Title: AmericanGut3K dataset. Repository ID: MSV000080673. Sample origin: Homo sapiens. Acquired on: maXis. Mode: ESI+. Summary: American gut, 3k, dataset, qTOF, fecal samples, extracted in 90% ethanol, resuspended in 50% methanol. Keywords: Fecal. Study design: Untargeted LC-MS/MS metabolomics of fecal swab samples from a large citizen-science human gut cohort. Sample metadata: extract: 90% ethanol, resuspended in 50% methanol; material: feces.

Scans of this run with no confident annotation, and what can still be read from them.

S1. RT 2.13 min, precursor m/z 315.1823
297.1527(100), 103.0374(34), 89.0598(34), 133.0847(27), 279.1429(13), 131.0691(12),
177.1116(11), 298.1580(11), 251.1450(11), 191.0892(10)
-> Likely magnesium adduct ion: MgC15H31O3S+. (p = 0.50)

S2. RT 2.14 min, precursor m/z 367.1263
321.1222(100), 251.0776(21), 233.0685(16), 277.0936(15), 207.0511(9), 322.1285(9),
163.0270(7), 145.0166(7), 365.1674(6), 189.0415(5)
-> Ion formula probably C20H19N2O5+. This scan alone may not settle the call. (p = 0.87).
Annotated peaks: 321.1222 = C19H17N2O3+ loss of CH2O2; 277.0936 = C14H15NO5+•; 251.0776 = C12H13NO5+•; 233.0685 = C12H11NO4+•

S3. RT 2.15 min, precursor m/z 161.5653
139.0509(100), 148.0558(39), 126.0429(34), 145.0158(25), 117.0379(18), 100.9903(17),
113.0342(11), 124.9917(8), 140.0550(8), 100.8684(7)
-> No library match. No confident formula.

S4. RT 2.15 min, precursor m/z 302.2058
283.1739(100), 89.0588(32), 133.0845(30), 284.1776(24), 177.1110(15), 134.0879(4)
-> Likely magnesium adduct ion: MgC16H31O2Na+. (p = 0.53)

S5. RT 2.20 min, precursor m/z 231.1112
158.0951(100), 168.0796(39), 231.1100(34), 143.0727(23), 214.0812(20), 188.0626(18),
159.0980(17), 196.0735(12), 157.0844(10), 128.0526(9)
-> [M+H]+ of C13H14N2O2, probably Tetrahydroharman-3-carboxylic acid, CC1NC(C(=O)O)Cc2c1[nH]c1ccccc21. This scan alone may not settle the call. (p = 0.72).
Annotated peaks: 231.1100 = precursor; 168.0796 = C12H10N+ loss of CH5NO2; 158.0951 = C11H12N+ loss of C2H3NO2; 143.0727 = C10H9N+•
Candidates for C13H14N2O2 [M+H]+, with the chance of each: Tetrahydroharman-3-carboxylic acid, CC1NC(C(=O)O)Cc2c1[nH]c1ccccc21, p=72%; none of these, p=28%

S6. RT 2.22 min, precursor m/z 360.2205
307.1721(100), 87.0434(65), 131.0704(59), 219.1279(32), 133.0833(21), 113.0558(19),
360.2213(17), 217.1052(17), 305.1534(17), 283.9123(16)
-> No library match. Formula candidates: C18H34NO4S+ (50% of fragment height). By mass alone: 131.0704 C6H11O3+, 87.0434 C4H7O2+.

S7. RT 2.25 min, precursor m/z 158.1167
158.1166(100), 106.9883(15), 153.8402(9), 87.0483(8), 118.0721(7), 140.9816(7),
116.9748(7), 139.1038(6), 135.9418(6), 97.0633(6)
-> Ion formula probably C8H16NO2+. This scan alone may not settle the call.

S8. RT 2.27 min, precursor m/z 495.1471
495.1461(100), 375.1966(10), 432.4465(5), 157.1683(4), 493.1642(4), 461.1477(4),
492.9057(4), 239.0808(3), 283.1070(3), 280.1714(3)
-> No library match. No confident formula.

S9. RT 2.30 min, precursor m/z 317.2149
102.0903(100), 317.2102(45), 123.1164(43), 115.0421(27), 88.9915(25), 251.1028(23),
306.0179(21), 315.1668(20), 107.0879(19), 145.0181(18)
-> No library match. No confident formula. By mass alone: 123.1164 C9H15+.

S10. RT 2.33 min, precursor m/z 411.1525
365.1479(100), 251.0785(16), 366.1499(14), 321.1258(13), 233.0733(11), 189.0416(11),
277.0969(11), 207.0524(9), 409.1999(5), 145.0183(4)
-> Ion formula probably C22H23N2O6+. This scan alone may not settle the call. (p = 0.67).
Annotated peaks: 365.1479 = C21H21N2O4+ loss of CH2O2; 277.0969 = C17H13N2O2+; 251.0785 = C12H13NO5+•; 189.0416 = C10H7NO3+•
Candidates for C22H22N2O6 [M+H]+, with the chance of each: COc1cccc(C2NC(Cc3ccccc3)(C(=O)O)C3C(=O)N(C)C(=O)C23)c1O, p=12%; CCC1(C(=O)O)NC(c2cccc(OC)c2O)C2C(=O)N(c3ccccc3)C(=O)C21, p=11%; COc1cccc(C2NC(C)(C(=O)O)C3C(=O)N(Cc4ccccc4)C(=O)C23)c1O, p=3%; none of these, p=74%

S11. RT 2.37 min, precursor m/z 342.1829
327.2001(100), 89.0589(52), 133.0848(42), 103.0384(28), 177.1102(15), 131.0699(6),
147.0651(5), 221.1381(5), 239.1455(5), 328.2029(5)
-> Likely magnesium adduct ion: MgC18H28N3S+. (p = 0.64)

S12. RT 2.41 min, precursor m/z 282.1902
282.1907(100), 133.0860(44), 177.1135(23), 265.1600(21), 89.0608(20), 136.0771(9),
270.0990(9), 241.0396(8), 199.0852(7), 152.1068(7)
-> Composition C12H28NO6+; not identified further. This scan alone may not settle the call.

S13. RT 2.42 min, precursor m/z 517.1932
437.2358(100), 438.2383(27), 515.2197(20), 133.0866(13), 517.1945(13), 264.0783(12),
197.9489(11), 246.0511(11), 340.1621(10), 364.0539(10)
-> Ion formula probably C18H38NaO13S+. Another ion of the same compound would help confirm this. (p = 0.63).
Annotated peaks: 517.1945 = precursor; 437.2358 = C18H38NaO10+ loss of SO3; 133.0866 = C6H13O3+

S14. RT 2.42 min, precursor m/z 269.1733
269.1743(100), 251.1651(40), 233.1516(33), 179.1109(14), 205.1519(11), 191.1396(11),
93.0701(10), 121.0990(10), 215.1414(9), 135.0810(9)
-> Ion formula probably C15H25O4+.

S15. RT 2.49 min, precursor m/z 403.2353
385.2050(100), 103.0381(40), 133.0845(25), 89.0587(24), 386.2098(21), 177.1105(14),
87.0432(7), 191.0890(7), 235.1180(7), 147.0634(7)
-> Likely magnesium adduct ion: MgC14H36N4O6Na+. (p = 0.73)

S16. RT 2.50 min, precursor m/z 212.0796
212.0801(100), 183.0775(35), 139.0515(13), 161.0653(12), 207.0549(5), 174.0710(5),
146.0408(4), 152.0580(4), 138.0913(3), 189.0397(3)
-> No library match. No confident formula. Losses from the precursor: C2H4O2 to 152.0580. By mass alone: 138.0913 C8H12NO+.

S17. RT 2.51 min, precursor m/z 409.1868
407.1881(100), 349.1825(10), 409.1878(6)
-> Ion formula probably C22H25N4O4+. This scan alone may not settle the call. Much of the strong signal is not assigned to this ion.

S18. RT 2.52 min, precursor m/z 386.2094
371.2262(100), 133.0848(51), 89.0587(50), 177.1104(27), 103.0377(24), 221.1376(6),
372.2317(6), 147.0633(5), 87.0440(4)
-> Likely magnesium adduct ion: MgC13H34N2O9+. (p = 0.74)

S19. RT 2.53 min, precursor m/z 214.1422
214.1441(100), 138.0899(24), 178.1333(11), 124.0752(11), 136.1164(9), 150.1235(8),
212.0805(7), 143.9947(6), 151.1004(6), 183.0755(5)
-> Composition C11H20NO3+; not identified further. This scan alone may not settle the call.

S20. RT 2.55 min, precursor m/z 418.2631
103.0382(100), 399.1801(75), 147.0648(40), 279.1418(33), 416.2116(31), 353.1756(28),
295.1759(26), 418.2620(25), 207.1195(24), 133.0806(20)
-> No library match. No confident formula. By mass alone: 103.0382 C4H7O3+.

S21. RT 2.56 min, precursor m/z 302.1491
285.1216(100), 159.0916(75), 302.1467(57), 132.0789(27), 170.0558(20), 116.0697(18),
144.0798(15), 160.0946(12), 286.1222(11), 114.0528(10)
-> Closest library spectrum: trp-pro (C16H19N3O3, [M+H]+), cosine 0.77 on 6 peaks; too weak to name it. Formula candidates: C16H20N3O3+ (52% of fragment height). If right, neutral C16H19N3O3, [M+H]+. If C16H20N3O3+: main product ions: 285.1216 C16H17N2O3+, 170.0558 C6H8N3O3+, 159.0916 C10H11N2+, 144.0798 C10H10N+, 116.0697 C5H10NO2+. Losses from the precursor: NH3 to 285.1216.

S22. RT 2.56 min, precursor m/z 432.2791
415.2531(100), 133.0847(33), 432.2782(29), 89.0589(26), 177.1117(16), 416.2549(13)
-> [M+NH4]+ of C18H38O10, probably Nonaethylene glycol, OCCOCCOCCOCCOCCOCCOCCOCCOCCO. (p = 0.87).
Annotated peaks: 432.2782 = precursor; 415.2531 = C18H39O10+ loss of NH3; 133.0847 = C6H13O3+ (piece *CCOCCOCCO); 89.0589 = C4H9O2+ (piece *CCOCCO)
Candidates for C18H38O10 [M+NH4]+, with the chance of each: Nonaethylene glycol, OCCOCCOCCOCCOCCOCCOCCOCCOCCO, p=87%; none of these, p=13%

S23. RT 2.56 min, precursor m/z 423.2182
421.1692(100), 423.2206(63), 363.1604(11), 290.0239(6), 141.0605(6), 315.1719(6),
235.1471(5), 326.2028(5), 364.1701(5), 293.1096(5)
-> Ion formula probably C26H32ClN2O+. This scan alone may not settle the call.

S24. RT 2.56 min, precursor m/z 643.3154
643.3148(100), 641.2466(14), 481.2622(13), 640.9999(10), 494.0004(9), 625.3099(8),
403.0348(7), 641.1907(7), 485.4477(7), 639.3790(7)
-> Ion formula probably C26H52NaO16+. This scan alone may not settle the call.

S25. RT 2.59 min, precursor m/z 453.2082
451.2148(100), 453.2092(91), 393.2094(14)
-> Ion formula probably C18H38KO10+. Another ion of the same compound would help confirm this.

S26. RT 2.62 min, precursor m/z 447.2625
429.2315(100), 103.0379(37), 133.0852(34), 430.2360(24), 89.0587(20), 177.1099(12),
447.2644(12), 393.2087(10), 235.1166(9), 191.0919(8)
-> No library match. No confident formula. By mass alone: 103.0379 C4H7O3+, 89.0587 C4H9O2+.

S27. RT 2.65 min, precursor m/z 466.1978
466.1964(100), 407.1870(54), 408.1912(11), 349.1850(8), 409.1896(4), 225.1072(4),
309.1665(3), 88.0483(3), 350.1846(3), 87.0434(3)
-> Ion formula probably C25H28N3O6+.

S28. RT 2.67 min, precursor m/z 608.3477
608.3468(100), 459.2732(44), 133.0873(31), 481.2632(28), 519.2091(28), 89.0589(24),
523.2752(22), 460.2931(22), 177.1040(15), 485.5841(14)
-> Composition C25H54NO15+; not identified further. This scan alone may not settle the call.

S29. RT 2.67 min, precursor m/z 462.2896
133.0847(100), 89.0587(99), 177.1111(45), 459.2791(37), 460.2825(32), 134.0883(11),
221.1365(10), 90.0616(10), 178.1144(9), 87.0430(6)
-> Likely formula C19H40O11 ([M+NH4]+, ion C19H44NO11+). This scan alone may not settle the call. (p = 0.86).
Annotated peaks: 221.1365 = C10H21O5+; 133.0847 = C6H13O3+; 89.0587 = C4H9O2+; 87.0430 = C4H7O2+
Candidates for C19H40O11 [M+NH4]+, with the chance of each: OCCOCCOCCOCCOCCOCCOCCOCCOCCOCO, p=23%; COC(O)COCCOCCOCCOCCOCCOCCOCCOCCO, p=3%; none of these, p=74%

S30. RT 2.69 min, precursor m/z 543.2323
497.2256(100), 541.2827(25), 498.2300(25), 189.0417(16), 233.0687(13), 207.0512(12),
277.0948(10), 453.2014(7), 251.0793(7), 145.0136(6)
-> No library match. No confident formula. Losses from the precursor: CH2O2 to 497.2256. By mass alone: 145.0136 C5H5O5+.
